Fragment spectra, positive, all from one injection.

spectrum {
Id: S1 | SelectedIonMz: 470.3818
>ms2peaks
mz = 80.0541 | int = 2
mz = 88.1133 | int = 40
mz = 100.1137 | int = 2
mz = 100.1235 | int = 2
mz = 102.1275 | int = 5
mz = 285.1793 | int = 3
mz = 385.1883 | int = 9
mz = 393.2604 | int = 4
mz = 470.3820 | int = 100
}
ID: Small ions: 102.1275 C6H16N+, 88.1133 C5H14N+. Candidate ion formulas, none certain: C27H52NO5+ (score 0.30, explains 58%). Retention time: 1000 s.

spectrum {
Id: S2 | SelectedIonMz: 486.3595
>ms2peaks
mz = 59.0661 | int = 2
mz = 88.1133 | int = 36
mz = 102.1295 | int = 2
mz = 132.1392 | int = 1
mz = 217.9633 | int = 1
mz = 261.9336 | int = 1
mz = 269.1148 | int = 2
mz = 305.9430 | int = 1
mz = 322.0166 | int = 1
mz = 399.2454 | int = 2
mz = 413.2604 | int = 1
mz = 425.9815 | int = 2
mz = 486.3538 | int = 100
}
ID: Small ions: 88.1133 C5H14N+. Candidate ion formulas, none certain: C27H52NO4S+ (score 0.23, explains 56%). Retention time: 1006 s.

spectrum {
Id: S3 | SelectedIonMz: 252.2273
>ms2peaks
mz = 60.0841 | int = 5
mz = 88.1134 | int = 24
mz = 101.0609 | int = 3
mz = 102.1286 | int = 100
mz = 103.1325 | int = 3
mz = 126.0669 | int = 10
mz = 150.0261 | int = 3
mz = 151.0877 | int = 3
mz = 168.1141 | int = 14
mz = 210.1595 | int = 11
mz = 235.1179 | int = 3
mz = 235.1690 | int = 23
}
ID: Small ions: 102.1286 C6H16N+, 88.1134 C5H14N+. Retention time: 1072 s.

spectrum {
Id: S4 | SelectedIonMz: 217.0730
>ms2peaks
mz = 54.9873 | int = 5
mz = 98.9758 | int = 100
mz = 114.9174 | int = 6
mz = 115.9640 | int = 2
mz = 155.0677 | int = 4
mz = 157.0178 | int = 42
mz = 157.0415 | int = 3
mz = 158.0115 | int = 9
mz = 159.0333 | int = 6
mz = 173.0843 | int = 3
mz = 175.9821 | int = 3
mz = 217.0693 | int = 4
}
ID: Candidate ion formulas, none certain: C9H14ClN2O2+ (score 0.28, explains 60%). Retention time: 1092 s.

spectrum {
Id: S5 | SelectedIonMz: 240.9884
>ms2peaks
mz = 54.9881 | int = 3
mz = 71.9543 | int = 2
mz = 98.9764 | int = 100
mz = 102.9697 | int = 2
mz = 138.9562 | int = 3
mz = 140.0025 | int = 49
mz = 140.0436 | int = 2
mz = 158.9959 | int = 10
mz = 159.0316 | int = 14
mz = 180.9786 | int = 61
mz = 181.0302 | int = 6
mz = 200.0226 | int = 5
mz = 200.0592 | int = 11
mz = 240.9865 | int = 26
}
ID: Reads as metal adduct ion. Confidence 0.51. Retention time: 1099 s.

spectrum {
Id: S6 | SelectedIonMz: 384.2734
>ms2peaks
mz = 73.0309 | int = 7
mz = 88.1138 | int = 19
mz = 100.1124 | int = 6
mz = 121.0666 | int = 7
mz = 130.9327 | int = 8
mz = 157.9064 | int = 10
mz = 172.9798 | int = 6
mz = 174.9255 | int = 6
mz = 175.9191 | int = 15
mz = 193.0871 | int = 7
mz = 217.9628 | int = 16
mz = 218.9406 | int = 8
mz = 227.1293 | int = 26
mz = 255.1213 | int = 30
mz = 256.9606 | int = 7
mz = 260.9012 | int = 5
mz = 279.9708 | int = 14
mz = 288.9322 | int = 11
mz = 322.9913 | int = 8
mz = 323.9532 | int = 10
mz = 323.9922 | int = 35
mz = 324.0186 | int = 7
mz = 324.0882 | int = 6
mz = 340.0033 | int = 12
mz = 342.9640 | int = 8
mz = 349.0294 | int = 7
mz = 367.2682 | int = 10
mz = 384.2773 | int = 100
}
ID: Small ions: 100.1124 C6H14N+, 88.1138 C5H14N+. Retention time: 1108 s.

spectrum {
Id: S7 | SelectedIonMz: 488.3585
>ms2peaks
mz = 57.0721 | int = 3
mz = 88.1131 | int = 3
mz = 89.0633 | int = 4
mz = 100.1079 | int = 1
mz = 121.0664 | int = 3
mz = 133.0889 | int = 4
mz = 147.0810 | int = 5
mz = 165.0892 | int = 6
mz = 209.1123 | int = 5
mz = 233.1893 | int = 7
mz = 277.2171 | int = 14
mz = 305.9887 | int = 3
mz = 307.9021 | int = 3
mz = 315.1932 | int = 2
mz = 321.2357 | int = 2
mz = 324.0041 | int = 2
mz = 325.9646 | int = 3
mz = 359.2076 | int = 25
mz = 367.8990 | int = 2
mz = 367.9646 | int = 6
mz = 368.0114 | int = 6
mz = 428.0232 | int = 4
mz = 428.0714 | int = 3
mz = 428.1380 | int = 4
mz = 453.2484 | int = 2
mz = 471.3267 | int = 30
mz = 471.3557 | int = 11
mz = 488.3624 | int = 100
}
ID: Ion formula probably C26H50NO7+. Retention time: 1116 s.

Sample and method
This injection: material: lipid standards; run type: standard
Title: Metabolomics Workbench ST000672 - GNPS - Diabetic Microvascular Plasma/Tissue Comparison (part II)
